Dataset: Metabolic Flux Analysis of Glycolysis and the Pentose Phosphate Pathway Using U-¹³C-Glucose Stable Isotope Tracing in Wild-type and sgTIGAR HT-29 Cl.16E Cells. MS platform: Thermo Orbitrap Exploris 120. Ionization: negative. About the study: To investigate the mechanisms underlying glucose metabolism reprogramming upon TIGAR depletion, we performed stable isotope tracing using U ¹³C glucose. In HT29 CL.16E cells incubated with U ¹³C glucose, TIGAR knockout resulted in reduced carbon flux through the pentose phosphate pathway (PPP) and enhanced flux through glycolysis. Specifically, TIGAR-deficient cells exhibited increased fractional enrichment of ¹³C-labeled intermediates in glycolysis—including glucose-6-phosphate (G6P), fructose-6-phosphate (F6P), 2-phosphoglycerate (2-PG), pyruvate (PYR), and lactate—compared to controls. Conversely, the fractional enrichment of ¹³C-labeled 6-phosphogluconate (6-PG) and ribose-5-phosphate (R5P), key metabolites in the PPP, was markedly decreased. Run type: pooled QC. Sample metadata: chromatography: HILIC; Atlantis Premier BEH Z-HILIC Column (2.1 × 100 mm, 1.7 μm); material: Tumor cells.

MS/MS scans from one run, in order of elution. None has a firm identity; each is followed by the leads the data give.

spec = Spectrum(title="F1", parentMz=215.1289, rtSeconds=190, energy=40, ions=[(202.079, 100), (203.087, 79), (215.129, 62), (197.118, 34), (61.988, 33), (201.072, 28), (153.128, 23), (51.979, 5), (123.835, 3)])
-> Ion formula probably C11H19O4-. Some main peaks are unassigned, so the spectrum may be mixed.

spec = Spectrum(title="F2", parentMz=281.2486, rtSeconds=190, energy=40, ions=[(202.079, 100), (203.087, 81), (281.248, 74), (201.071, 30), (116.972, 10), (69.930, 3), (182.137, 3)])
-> Composition C18H33O2-; not identified further. Some main peaks are unassigned, so the spectrum may be mixed.

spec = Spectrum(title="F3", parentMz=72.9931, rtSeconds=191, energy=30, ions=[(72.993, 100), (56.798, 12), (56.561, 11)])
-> Composition C2HO3-; not identified further. This ion alone may not settle the call. The spectrum may be mixed.

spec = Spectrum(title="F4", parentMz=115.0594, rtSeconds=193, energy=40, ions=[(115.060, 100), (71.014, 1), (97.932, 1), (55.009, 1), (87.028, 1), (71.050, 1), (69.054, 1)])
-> Composition C5H8NO2-; not identified further. The selected precursor is its M+1 isotope peak.

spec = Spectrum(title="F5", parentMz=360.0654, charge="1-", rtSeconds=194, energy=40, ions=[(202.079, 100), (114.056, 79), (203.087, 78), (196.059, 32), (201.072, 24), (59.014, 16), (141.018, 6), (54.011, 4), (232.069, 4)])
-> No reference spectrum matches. No formula scored well. Low-mass fragments fit 114.056 C5H8NO2-, 59.014 C2H3O2-.

spec = Spectrum(title="F6", parentMz=181.0718, rtSeconds=194, energy=40, ions=[(101.025, 100, "C4H5O3- (loss of C2H8O3)"), (59.014, 98, "C2H3O2-"), (181.072, 71, "C6H13O6- (precursor)"), (162.117, 67)])
-> [M-H]- of C6H14O6; a weak lead is Mannitol, OCC(O)C(O)C(O)C(O)CO or something close to it. (p = 0.61).
Candidates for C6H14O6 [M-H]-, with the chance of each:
- Mannitol, OCC(O)C(O)C(O)C(O)CO: 41%
- 3-(hydroxymethyl)pentane-1,2,3,4,5-pentol, OCC(O)C(O)(CO)C(O)CO: 7%
- 1-methoxypentane-1,2,3,4,5-pentol, COC(O)C(O)C(O)C(O)CO: 7%
- other: 45%

spec = Spectrum(title="F7", parentMz=118.0509, rtSeconds=194, energy=25, ions=[(74.025, 100, "C2H4NO2- glycinate"), (118.051, 50, "C4H8NO3- (precursor)"), (90.010, 5), (72.009, 4, "C2H2NO2- (loss of C2H6O)"), (91.030, 4), (100.926, 4)])
-> [M-H]- of C4H9NO3, probably threonine, CC(O)C(N)C(=O)O. (p = 0.80).
Candidates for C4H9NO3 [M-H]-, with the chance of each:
- threonine, CC(O)C(N)C(=O)O: 80%
- 1-amino-1,3-dihydroxybutan-2-one, CC(O)C(=O)C(N)O: 4%
- other: 16%

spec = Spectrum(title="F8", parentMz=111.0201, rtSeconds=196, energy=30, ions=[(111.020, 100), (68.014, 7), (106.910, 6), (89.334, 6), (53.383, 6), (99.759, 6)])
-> Ion formula probably C4H3N2O2-. This scan alone may not settle the call.

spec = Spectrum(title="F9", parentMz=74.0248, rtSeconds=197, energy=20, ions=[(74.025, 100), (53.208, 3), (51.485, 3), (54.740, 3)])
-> Composition C2H4NO2-; not identified further. Possibly formed in the source.

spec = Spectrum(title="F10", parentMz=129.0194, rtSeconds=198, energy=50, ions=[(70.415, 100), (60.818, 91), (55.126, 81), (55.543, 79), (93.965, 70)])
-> Composition C5H5O4-; not identified further. This scan alone may not settle the call. Some main peaks are unassigned, so the spectrum may be mixed.

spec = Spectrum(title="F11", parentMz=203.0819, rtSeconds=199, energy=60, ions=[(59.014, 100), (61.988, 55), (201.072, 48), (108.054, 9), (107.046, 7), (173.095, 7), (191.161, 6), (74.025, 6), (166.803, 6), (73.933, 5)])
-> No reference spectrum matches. No formula scored well. Low-mass fragments fit 74.025 C2H4NO2-, 59.014 C2H3O2-. The spectrum may be mixed.

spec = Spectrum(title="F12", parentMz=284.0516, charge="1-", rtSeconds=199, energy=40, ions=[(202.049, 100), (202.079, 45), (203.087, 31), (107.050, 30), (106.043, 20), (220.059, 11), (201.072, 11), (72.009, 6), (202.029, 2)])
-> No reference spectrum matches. No formula scored well. Low-mass fragments fit 72.009 C2H2NO2-.

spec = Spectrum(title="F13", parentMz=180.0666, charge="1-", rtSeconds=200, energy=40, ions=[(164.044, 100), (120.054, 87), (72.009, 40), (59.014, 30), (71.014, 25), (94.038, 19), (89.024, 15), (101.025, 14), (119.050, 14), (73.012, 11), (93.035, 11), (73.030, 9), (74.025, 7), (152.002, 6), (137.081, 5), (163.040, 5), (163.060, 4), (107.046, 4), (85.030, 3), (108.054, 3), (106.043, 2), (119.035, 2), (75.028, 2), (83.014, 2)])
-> Composition C9H10NO3-; not identified further. Some main peaks are unassigned, so the spectrum may be mixed.

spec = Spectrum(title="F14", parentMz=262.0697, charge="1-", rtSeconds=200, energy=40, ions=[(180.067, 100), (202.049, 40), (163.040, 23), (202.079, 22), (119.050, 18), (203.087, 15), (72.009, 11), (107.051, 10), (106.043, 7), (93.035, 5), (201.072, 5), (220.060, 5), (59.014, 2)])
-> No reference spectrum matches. No formula scored well. Mass differences fit C2H4O2 to 202.049. Low-mass fragments fit 107.051 C7H7O-, 93.035 C6H5O-, 72.009 C2H2NO2-.

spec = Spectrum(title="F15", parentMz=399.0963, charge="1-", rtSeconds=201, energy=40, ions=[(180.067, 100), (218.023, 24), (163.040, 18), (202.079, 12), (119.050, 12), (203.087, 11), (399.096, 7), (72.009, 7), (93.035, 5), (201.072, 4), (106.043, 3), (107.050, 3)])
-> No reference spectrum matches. Tentative formulas, best first: C21H14F3N2O3- 0.49; C16H20N2O8P- 0.36. Low-mass fragments fit 72.009 C2H2NO2-.
